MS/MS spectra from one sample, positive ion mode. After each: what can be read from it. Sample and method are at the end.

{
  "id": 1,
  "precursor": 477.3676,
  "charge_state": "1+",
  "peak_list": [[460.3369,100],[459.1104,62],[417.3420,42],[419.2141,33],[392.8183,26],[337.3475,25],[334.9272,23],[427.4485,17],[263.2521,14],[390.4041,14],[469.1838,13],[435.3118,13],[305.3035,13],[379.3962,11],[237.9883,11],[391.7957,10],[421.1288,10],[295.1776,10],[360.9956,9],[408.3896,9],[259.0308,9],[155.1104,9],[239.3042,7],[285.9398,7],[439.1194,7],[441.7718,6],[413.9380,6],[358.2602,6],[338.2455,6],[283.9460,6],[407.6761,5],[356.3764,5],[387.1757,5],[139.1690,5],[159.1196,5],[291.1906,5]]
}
Best ion formula, uncertain: C28H49N2O4+. Eluted at 19.6 min.

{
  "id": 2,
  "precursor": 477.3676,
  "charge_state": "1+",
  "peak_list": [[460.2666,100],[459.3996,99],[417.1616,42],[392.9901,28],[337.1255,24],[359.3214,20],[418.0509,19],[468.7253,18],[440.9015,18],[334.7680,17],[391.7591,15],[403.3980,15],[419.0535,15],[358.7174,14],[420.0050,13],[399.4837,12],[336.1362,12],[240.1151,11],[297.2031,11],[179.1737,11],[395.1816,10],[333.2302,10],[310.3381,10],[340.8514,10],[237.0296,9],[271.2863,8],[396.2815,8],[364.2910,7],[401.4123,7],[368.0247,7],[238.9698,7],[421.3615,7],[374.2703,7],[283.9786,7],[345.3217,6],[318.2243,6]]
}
Best ion formula, uncertain: C28H49N2O4+. A better scan would help confirm this. Some main peaks are unassigned, so the spectrum may be mixed. Eluted at 19.8 min.

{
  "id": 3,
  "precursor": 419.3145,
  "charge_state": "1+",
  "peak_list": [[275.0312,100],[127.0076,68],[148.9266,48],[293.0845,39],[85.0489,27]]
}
Best ion formula, uncertain: C26H43O4+. A better scan would help confirm this. Some main peaks are unassigned, so the spectrum may be mixed. Eluted at 20.0 min.

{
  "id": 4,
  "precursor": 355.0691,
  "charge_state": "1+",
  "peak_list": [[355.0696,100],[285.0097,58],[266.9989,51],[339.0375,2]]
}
Reads as siloxane background ion. (p = 0.95). Eluted at 20.2 min.

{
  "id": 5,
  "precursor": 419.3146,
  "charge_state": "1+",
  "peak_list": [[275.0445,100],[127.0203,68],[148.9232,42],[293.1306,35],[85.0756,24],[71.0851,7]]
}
Best ion formula, uncertain: C26H43O4+. A better scan would help confirm this. Some main peaks are unassigned, so the spectrum may be mixed. Eluted at 20.3 min.

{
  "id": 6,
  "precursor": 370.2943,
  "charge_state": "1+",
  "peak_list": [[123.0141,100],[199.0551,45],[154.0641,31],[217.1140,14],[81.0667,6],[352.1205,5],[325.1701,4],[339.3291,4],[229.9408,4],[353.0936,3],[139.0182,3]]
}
Best ion formula, uncertain: C21H40NO4+. A better scan would help confirm this. Eluted at 20.3 min.

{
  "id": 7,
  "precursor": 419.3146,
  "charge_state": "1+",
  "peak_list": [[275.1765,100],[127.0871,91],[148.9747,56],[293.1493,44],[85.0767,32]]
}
Best ion formula, uncertain: C26H43O4+. A better scan would help confirm this. Some main peaks are unassigned, so the spectrum may be mixed. Eluted at 20.4 min.

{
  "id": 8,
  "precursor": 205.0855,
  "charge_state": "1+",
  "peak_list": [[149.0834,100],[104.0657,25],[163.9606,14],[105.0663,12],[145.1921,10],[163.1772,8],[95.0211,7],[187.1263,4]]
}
Best ion formula, uncertain: C12H13O3+. A better scan would help confirm this. Some main peaks are unassigned, so the spectrum may be mixed. Eluted at 20.5 min.

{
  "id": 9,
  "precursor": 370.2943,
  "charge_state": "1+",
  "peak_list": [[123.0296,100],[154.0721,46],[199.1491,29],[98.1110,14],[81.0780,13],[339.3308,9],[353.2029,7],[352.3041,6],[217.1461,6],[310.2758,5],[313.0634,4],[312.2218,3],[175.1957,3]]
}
Best ion formula, uncertain: C21H40NO4+. A better scan would help confirm this. Some main peaks are unassigned, so the spectrum may be mixed. Eluted at 20.6 min.

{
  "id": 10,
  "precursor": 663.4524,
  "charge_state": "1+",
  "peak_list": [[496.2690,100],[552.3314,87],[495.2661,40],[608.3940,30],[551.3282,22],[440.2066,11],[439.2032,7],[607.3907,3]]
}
[M+H]+ of C42H63O4P, probably Tris(2,4-di-tert-butylphenyl)phosphate, CC(C)(C)c1ccc(OP(=O)(Oc2ccc(C(C)(C)C)cc2C(C)(C)C)Oc2ccc(C(C)(C)C)cc2C(C)(C)C)c(C(C)(C)C)c1. Eluted at 20.7 min.

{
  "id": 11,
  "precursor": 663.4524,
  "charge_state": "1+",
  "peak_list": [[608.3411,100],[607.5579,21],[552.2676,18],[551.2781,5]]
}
The ion is C42H64O4P+. A better scan would help confirm this. Some main peaks are unassigned, so the spectrum may be mixed. Eluted at 20.7 min.

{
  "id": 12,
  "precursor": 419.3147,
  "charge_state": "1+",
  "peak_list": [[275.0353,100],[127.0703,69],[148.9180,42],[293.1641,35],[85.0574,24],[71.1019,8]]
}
Best ion formula, uncertain: C26H43O4+. A better scan would help confirm this. Some main peaks are unassigned, so the spectrum may be mixed. Eluted at 20.8 min.

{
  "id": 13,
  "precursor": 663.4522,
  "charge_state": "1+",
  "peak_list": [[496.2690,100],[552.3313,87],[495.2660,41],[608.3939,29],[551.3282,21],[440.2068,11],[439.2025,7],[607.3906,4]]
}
[M+H]+ of C42H63O4P, probably Tris(2,4-di-tert-butylphenyl)phosphate, CC(C)(C)c1ccc(OP(=O)(Oc2ccc(C(C)(C)C)cc2C(C)(C)C)Oc2ccc(C(C)(C)C)cc2C(C)(C)C)c(C(C)(C)C)c1. Eluted at 20.9 min.

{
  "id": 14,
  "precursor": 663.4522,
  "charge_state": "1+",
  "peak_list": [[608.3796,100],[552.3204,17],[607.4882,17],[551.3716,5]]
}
The ion is C42H64O4P+. A better scan would help confirm this. Some main peaks are unassigned, so the spectrum may be mixed. Eluted at 20.9 min.

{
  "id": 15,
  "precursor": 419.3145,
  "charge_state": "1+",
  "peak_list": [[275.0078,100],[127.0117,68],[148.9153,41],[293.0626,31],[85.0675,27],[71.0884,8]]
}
Best ion formula, uncertain: C26H43O4+. A better scan would help confirm this. Some main peaks are unassigned, so the spectrum may be mixed. Eluted at 21.0 min.

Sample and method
Acquired on: LTQ Velos ETD
Method: LC-MS/MS lipidomics, positive mode
Run type: blank
Dataset: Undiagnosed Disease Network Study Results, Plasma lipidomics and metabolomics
